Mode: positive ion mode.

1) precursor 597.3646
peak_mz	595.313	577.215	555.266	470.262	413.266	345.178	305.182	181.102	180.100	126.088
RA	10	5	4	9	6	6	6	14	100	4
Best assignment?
Peaks explained: 345.178 C19H25N2O4+, 305.182 C17H25N2O3+, 180.100 C10H14NO2+. [M+H]+ of C33H48N4O6; a weak lead is Stercobilinogen, CCC1C(=O)NC(Cc2[nH]c(Cc3[nH]c(CC4NC(=O)C(C)C4CC)c(C)c3CCC(=O)O)c(CCC(=O)O)c2C)C1C or something close to it. Class: Tetrapyrroles and derivatives. Retention 322 s.
Ranked candidates for C33H48N4O6 [M+H]+: Stercobilinogen, CCC1C(=O)NC(Cc2[nH]c(Cc3[nH]c(CC4NC(=O)C(C)C4CC)c(C)c3CCC(=O)O)c(CCC(=O)O)c2C)C1C: 0.41; other: 0.59

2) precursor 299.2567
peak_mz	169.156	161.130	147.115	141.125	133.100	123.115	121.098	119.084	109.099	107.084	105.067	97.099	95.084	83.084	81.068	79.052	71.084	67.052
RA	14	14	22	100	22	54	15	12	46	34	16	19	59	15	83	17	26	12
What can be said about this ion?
Fragment formulas: 141.125 C9H17O+, 81.068 C6H9+. Tentatively 10-Oxooctadecanoic acid, CCCCCCCCC(=O)CCCCCCCCC(=O)O (C18H34O3, [M+H]+). Class: Fatty Acyls. Retention 432 s.
Ranked candidates for C18H34O3 [M+H]+: 10-Oxooctadecanoic acid, CCCCCCCCC(=O)CCCCCCCCC(=O)O: 0.65; other: 0.35

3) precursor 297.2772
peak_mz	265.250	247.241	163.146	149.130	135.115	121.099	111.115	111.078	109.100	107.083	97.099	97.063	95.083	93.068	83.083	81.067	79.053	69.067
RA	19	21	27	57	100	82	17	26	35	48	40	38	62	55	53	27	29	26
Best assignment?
Fragments: 135.115 C10H15+, 121.099 C9H13+. C19H37O2+; most likely C19H36O2 as [M+H]+. No structure assigned. Class: Fatty Acyls. Retention 476 s.

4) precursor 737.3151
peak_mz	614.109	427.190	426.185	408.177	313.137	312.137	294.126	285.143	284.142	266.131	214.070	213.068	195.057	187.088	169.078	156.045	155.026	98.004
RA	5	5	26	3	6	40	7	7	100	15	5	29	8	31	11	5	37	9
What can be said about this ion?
Fragments: 187.088 C8H15N2OS+, 155.026 C6H7N2OS+. Tentatively Hydroxy Ritonavir, CC(C)C(NC(=O)N(C)Cc1csc(C(C)(C)O)n1)C(=O)NC(Cc1ccccc1)CC(O)C(Cc1ccccc1)NC(=O)OCc1cncs1 (C37H48N6O6S2, [M+H]+). Class: Carboxylic acids and derivatives. Retention 317 s.
Ranked candidates for C37H48N6O6S2 [M+H]+: Hydroxy Ritonavir, CC(C)C(NC(=O)N(C)Cc1csc(C(C)(C)O)n1)C(=O)NC(Cc1ccccc1)CC(O)C(Cc1ccccc1)NC(=O)OCc1cncs1: 0.66; other: 0.34

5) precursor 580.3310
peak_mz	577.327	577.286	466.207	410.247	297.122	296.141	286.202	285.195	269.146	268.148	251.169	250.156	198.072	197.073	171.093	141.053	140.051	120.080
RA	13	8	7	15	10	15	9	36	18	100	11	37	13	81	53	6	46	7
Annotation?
[M+H]+ of C32H45N5O3S; a weak lead is CC(C)c1nc(CN(C)C(=O)NC(C(=O)NC(Cc2ccccc2)CC(O)C(N)Cc2ccccc2)C(C)C)cs1 or something close to it. Class: Carboxylic acids and derivatives. Retention 304 s.
Ranked candidates for C32H45N5O3S [M+H]+: CC(C)c1nc(CN(C)C(=O)NC(C(=O)NC(Cc2ccccc2)CC(O)C(N)Cc2ccccc2)C(C)C)cs1: 0.47; other: 0.53

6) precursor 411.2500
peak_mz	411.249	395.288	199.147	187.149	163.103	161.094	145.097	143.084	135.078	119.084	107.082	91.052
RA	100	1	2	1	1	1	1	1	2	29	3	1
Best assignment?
Ion formula probably C24H36NaO4+. A better scan would help confirm this. Retention 341 s.

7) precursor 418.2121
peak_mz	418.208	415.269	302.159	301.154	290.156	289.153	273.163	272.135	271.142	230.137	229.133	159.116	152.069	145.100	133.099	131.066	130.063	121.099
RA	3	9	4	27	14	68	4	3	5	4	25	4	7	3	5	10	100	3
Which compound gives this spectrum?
Main product ions: 301.154 C22H21O+, 130.063 C9H8N+. C25H28N3O3+; most likely C25H27N3O3 as [M+H]+. No structure assigned. Retention 325 s.

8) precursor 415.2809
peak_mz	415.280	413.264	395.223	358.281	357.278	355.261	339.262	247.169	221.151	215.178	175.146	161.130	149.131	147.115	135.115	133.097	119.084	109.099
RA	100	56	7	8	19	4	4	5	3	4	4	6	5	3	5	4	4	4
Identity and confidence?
Peaks explained: 355.261 C24H35O2+, 215.178 C16H23+, 161.130 C12H17+, 149.131 C11H17+, 135.115 C10H15+, 109.099 C8H13+. The ion is C24H40NaO4+. Retention 355 s.

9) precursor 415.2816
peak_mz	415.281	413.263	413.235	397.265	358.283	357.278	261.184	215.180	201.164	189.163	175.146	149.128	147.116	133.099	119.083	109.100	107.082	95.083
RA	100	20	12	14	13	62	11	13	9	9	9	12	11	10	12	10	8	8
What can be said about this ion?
Fragment formulas: 397.265 C24H38NaO3+, 119.083 C9H11+. Ion formula probably C24H40NaO4+. Retention 332 s.

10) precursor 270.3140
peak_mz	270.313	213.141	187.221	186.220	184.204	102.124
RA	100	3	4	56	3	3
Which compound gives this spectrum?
Fragments: 186.220 C12H28N+, 184.204 C12H26N+. Ion formula probably C18H40N+. Retention 346 s.

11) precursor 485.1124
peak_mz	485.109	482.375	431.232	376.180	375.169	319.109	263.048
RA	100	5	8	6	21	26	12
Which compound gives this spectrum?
Ion formula probably C23H21F3N2NaO3S+. Another ion of the same compound would help confirm this. Retention 455 s.

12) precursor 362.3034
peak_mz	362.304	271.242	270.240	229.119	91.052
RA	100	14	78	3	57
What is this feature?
Assigned ions: 270.240 C16H32NO2+, 91.052 C7H7+. [M]+ of C23H40NO2; a weak lead is C[N+](C)(CCCCCCCCCCCCCC(=O)O)Cc1ccccc1 or something close to it. Retention 310 s.
Ranked candidates for C23H40NO2 [M]+: C[N+](C)(CCCCCCCCCCCCCC(=O)O)Cc1ccccc1: 0.60; Benzyl-(1-ethoxycarbonyl-undecyl)-dimethyl-ammonium, CCCCCCCCCCC(C(=O)OCC)[N+](C)(C)Cc1ccccc1: 0.03; other: 0.37

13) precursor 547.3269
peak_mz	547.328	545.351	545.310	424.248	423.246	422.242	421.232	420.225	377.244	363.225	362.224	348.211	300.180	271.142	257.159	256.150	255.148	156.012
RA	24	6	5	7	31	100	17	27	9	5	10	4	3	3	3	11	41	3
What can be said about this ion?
Assigned ions: 421.232 C27H33O4+, 377.244 C26H33O2+, 363.225 C20H31N2O4+, 255.148 C16H19N2O+. Ion formula probably C32H43N4O4+. Class: Tetrapyrroles and derivatives. Retention 306 s.

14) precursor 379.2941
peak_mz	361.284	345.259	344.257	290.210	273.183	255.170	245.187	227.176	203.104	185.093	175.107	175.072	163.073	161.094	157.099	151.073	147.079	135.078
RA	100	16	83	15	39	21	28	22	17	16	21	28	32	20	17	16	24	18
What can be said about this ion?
Fragments: 344.257 C22H34NO2+, 245.187 C17H25O+, 163.073 C10H11O2+, 147.079 C10H11O+. C22H39N2O3+; most likely C22H38N2O3 as [M+H]+. No structure assigned. Retention 285 s.

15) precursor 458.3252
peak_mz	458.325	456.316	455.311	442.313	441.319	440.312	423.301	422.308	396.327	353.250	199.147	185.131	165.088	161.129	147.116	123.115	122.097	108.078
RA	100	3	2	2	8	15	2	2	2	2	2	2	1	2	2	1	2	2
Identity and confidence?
Peaks explained: 440.312 C28H42NO3+, 199.147 C15H19+, 185.131 C14H17+. Ion formula probably C28H44NO4+. Retention 359 s.

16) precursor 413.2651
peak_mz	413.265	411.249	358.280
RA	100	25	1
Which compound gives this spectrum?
The ion is C24H38NaO4+. A better scan would help confirm this. Retention 338 s.

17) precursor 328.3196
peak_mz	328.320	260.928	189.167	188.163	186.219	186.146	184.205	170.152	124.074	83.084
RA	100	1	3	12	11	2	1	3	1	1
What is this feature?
Fragments: 188.163 C10H22NO2+, 186.219 C12H28N+, 170.152 C10H20NO+. C20H42NO2+; most likely C20H42NO2 as [M]+. No structure assigned. Retention 318 s.
Ranked candidates for C20H41NO2 [M]+: 8-[decyl(dimethyl)azaniumyl]octanoate, CCCCCCCCCC[N+](C)(C)CCCCCCCC(=O)[O-]: 0.18; other: 0.82

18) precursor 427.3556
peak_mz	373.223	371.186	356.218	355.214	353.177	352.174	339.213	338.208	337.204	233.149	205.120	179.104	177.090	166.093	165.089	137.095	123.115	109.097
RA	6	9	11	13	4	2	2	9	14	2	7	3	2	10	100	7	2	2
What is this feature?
Fragments: 205.120 C13H17O2+, 165.089 C10H13O2+, 137.095 C9H13O+. Ion formula probably C29H47O2+. Retention 432 s.
Ranked candidates for C29H46O2 [M+H]+: CC(C)=CCCC(C)=CCCC(C)CCCC1(C)CCc2c(C)c(O)c(C)c(C)c2O1: 0.44; CC(C)=CCCC(C)=CCCC(C)=CCCC(C)CCc1c(C)c(O)c(C)c(C)c1O: 0.04; other: 0.52

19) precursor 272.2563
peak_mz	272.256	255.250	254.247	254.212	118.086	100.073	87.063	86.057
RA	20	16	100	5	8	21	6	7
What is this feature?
Ion formula probably C16H34NO2+. A better scan would help confirm this. Retention 317 s.

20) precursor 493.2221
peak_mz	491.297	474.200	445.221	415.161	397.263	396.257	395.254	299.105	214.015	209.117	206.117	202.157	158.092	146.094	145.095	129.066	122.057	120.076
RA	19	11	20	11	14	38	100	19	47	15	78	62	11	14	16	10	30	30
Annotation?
Ion formula probably C29H34ClN2O3+. A better scan would help confirm this. Retention 283 s.

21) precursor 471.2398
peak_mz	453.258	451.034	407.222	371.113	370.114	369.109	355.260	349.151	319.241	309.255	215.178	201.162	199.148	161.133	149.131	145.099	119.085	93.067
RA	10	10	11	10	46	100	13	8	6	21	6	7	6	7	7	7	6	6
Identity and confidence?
The ion is C24H39O7S+. A better scan would help confirm this. Some main peaks are unassigned, so the spectrum may be mixed. Retention 284 s.

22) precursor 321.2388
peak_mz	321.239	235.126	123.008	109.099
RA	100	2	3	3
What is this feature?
Ion formula probably C18H34NaO3+. A better scan would help confirm this. Retention 432 s.

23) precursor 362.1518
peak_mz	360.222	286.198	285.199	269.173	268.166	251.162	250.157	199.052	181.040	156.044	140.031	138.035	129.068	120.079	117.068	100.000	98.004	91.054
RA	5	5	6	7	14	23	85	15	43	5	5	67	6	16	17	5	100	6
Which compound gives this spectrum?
Low-mass fragments fit 120.079 C8H10N+, 91.054 C7H7+. Retention 300 s.

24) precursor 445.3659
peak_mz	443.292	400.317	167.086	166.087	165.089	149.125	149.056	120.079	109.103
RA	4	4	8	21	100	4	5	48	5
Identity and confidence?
Ion formula probably C29H49O3+. Retention 437 s.
Ranked candidates for C29H48O3 [M+H]+: Cc1c(C)c2c(c(C)c1O)CCC(C)(CCCC(C)CCCC(C)CCCC(C)C=O)O2 (in silico): 0.04; Cc1c(C)c2c(c(C)c1O)CCC(C)(CCCC(C)CCCC(C)CCCC1(C)CO1)O2 (in silico): 0.04; Cc1c(C)c2c(c(C)c1O)CCC(C)(C(=O)CCC(C)CCCC(C)CCCC(C)C)O2 (in silico): 0.03; other: 0.89

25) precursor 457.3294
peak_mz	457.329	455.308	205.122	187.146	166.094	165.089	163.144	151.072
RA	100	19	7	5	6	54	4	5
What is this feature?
Fragments: 205.122 C13H17O2+, 165.089 C10H13O2+. Ion formula probably C29H45O4+. Retention 344 s.
Ranked candidates for C29H44O4 [M+H]+: CC(=CCCC(C)=CCCC(C)(O)CCc1c(C)c(O)c(C)c(C)c1O)CCC=C1COC1: 0.16; COc1cc(C)c(OC)c(CC=C(C)CCC=C(C)CCCC(C)C(=O)CC2OC2(C)C)c1: 0.05; other: 0.79

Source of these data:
Sample origin: Homo sapiens
MS platform: maXis
Preparation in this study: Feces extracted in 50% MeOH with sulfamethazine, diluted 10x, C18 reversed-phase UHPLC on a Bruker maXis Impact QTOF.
Material: feces
Extract: 50% methanol
Method: C18 RP-UHPLC, Bruker maXis Impact
Treatment: no buffer
Clinical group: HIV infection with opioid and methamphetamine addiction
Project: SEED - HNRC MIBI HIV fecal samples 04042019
